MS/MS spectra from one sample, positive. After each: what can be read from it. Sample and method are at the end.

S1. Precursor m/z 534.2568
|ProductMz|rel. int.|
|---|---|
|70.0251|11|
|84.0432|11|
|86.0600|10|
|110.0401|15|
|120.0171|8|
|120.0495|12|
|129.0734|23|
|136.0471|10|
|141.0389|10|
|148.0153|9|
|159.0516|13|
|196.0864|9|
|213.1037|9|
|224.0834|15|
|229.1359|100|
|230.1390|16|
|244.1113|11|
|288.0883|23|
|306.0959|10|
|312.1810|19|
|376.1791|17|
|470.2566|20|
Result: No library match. Formula: undetermined. Low-mass fragments fit 86.0600 C4H8NO+. RT 119 s.

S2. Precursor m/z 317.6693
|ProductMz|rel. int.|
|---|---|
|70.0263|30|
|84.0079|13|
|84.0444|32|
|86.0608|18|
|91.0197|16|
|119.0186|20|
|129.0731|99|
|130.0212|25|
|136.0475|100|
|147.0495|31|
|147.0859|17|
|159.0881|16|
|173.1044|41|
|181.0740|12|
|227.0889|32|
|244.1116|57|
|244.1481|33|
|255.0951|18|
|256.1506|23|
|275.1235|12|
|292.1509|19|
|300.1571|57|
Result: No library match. Formula: undetermined. Low-mass fragments fit 84.0444 C4H6NO+, 84.0079 C3H2NO2+. Commonly read as 84.0444 (glutamate or glutamine fragment), though other structures fit. RT 120 s.

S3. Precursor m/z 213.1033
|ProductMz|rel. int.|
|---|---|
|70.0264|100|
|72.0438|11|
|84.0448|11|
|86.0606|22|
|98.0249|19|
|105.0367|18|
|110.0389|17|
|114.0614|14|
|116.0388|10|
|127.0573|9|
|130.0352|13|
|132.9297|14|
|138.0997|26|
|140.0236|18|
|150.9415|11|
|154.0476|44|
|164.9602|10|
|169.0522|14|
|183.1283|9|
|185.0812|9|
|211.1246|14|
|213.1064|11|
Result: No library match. Formula: undetermined. RT 132 s.

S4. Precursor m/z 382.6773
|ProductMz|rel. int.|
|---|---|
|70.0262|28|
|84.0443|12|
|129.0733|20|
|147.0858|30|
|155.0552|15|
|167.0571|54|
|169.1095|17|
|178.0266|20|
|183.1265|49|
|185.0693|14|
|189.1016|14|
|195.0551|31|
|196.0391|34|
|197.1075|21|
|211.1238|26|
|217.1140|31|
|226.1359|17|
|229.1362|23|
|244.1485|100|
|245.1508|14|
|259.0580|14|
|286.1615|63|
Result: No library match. Formula: undetermined. Low-mass fragments fit 84.0443 C4H6NO+. RT 133 s.

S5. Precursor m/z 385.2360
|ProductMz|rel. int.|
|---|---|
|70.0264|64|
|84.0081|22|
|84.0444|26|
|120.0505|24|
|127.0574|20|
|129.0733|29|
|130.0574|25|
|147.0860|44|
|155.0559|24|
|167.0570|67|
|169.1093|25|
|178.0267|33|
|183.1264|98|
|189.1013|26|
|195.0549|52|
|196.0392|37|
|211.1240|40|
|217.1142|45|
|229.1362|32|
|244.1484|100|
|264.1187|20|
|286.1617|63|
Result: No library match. Formula: undetermined. Low-mass fragments fit 84.0444 C4H6NO+, 84.0081 C3H2NO2+. Commonly read as 84.0444 (glutamate or glutamine fragment), though other structures fit. RT 134 s.

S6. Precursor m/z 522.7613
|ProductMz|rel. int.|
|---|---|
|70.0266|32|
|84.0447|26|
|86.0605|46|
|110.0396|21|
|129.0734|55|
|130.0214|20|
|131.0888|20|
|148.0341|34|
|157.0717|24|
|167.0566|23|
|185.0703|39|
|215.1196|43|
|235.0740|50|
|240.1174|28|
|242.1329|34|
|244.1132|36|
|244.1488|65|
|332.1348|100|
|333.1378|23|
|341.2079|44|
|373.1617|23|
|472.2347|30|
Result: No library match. Formula: undetermined. Low-mass fragments fit 167.0566 C6H7N4O2+, 86.0605 C4H8NO+, 84.0447 C4H6NO+. Commonly read as 84.0447 (glutamate or glutamine fragment), though other structures fit. RT 138 s.

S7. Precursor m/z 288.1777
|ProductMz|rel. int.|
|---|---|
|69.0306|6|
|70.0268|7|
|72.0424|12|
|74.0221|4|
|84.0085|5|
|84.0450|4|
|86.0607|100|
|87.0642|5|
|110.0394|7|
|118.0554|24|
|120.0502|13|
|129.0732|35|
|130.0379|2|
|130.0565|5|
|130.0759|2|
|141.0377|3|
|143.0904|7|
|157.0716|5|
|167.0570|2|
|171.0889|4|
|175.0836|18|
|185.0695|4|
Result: Probably not a sample metabolite as such: magnesium adduct ion, MgC11H26N3O4+. (p = 0.55). RT 141 s.

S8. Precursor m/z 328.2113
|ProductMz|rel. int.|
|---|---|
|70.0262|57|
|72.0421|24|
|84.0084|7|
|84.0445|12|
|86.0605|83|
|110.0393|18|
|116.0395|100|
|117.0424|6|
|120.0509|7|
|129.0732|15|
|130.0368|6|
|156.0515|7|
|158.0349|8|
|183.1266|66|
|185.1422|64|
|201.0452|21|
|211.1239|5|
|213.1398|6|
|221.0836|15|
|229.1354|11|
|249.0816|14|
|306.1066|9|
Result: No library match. Formula: undetermined. Low-mass fragments fit 86.0605 C4H8NO+, 84.0445 C4H6NO+, 84.0084 C3H2NO2+. RT 141 s.

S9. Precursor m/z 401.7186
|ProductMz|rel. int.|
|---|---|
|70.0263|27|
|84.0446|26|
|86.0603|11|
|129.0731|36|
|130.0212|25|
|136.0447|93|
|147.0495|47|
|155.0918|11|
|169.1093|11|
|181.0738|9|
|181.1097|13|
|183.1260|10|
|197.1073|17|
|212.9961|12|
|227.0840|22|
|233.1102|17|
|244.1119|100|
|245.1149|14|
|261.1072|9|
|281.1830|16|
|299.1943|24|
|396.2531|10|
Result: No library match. Formula: undetermined. Low-mass fragments fit 86.0603 C4H8NO+, 84.0446 C4H6NO+. Commonly read as 84.0446 (glutamate or glutamine fragment), though other structures fit. RT 143 s.

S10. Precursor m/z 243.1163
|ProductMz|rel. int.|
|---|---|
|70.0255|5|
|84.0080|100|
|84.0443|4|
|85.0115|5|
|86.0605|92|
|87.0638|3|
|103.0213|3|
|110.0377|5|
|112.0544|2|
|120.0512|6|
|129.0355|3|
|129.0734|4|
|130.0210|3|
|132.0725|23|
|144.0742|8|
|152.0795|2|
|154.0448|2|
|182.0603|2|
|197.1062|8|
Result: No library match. Tentative formulas, best first: C11H19N2O2S+ (score 0.32, explains 49%). Low-mass fragments fit 86.0605 C4H8NO+, 84.0080 C3H2NO2+. RT 148 s.

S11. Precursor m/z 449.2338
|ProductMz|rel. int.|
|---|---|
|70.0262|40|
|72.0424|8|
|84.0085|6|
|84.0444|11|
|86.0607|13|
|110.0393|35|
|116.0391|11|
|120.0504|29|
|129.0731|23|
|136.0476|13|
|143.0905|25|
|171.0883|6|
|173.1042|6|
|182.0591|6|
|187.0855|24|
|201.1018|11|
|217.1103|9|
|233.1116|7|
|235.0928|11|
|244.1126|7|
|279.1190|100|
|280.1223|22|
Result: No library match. Formula: undetermined. Low-mass fragments fit 84.0444 C4H6NO+, 84.0085 C3H2NO2+. RT 149 s.

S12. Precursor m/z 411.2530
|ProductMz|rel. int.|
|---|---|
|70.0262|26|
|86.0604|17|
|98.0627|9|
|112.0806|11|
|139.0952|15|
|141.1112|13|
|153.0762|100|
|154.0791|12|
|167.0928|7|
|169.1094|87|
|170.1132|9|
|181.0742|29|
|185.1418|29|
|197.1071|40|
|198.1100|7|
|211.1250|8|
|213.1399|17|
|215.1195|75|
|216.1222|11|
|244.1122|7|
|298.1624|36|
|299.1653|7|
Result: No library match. Formula: undetermined. Low-mass fragments fit 167.0928 C7H11N4O+, 153.0762 C5H13O5+, 86.0604 C4H8NO+. RT 165 s.

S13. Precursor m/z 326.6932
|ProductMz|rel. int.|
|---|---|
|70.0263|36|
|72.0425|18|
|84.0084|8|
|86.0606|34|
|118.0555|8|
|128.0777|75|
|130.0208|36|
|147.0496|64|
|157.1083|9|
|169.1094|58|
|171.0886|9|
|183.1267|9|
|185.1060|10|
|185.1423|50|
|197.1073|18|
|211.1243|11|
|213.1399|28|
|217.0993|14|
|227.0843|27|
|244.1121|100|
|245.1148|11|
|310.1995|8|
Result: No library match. Formula: undetermined. Low-mass fragments fit 84.0084 C3H2NO2+. RT 167 s.

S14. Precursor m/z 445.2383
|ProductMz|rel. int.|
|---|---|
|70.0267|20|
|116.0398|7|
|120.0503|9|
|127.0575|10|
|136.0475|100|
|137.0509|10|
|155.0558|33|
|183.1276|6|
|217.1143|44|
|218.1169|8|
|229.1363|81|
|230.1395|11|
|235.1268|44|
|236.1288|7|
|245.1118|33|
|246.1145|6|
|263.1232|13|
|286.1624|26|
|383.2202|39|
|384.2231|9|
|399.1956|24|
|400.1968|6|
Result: Probably not a sample metabolite as such: magnesium adduct ion, MgC17H38N2O8Na+. (p = 0.53). RT 206 s.

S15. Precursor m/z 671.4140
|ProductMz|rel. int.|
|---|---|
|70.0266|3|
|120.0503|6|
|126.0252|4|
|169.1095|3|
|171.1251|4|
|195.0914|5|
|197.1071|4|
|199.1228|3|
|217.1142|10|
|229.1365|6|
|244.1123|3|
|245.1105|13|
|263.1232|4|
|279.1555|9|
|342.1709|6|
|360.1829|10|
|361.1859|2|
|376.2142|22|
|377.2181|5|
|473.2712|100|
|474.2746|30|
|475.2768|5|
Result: Best ion formula, uncertain: C35H55N6O7+. This spectrum alone may not be enough to confirm it. (p = 0.57). RT 207 s.
Peak formulas, by exact mass: 195.0914 C13H11N2+; 360.1829 C21H22N5O+; 376.2142 C22H26N5O+; 473.2712 C20H37N6O7+ loss of C15H18

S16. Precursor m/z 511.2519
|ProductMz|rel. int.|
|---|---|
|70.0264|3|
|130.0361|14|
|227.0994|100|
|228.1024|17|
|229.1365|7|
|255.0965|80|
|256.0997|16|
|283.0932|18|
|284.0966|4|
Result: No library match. Formula: undetermined. RT 218 s.

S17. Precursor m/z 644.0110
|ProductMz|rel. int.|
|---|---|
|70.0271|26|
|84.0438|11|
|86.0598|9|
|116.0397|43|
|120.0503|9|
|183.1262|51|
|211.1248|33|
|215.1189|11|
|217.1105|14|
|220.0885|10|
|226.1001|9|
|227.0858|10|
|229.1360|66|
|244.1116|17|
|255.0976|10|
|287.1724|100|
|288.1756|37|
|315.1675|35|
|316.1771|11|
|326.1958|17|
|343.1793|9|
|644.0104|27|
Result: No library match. Formula: undetermined. Low-mass fragments fit 86.0598 C4H8NO+, 84.0438 C4H6NO+. RT 243 s.

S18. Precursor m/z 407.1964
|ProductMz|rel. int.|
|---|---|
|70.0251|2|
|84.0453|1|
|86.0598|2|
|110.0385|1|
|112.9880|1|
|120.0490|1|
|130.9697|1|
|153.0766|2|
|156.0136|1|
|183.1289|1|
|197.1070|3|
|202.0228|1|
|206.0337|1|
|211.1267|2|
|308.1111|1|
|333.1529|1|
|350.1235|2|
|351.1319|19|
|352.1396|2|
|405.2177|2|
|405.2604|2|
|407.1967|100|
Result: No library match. Formula: undetermined. Neutral losses: C4H8 to 351.1319. Low-mass fragments fit 153.0766 C6H9N4O+, 86.0598 C4H8NO+. RT 247 s.

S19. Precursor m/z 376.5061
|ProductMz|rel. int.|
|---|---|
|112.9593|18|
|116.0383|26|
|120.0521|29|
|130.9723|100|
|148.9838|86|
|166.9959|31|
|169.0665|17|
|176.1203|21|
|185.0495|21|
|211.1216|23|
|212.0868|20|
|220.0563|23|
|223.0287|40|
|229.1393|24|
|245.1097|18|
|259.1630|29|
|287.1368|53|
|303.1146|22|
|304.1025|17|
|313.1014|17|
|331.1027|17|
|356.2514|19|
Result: Likely inorganic or metal-containing ion. A better scan would help confirm this. (p = 0.72). RT 253 s.

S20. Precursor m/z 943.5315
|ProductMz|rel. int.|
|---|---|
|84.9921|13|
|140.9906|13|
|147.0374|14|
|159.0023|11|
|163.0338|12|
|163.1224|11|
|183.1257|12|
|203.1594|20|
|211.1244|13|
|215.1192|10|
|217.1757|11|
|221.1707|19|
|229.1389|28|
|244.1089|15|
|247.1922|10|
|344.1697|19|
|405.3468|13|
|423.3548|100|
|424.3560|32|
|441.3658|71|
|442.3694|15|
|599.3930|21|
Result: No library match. Formula: undetermined. Low-mass fragments fit 163.1224 C10H15N2+. RT 253 s.

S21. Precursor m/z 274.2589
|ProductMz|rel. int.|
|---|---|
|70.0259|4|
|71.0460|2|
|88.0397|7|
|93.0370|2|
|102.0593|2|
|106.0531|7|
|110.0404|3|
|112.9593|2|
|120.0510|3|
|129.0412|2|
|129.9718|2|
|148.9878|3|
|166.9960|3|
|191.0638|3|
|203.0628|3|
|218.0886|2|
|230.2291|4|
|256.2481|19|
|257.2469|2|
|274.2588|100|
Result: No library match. Formula: undetermined. Neutral losses: H2O to 256.2481. RT 254 s.

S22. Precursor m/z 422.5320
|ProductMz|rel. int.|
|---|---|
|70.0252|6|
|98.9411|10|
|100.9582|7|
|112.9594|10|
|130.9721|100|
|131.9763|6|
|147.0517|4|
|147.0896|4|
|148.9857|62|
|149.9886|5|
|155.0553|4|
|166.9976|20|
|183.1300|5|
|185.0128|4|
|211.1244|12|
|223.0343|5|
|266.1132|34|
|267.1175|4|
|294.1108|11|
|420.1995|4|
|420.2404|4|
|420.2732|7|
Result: Likely inorganic or metal-containing ion. (p = 0.80). RT 264 s.

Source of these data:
Source: Staphylococcus sp.
Acquired on: impact HD
Preparation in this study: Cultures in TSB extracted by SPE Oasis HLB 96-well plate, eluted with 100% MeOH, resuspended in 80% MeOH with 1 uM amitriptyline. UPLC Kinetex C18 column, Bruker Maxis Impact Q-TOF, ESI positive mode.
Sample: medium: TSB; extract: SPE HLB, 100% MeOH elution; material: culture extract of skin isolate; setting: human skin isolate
Project: Human Skin Microbiome Isolates
MassIVE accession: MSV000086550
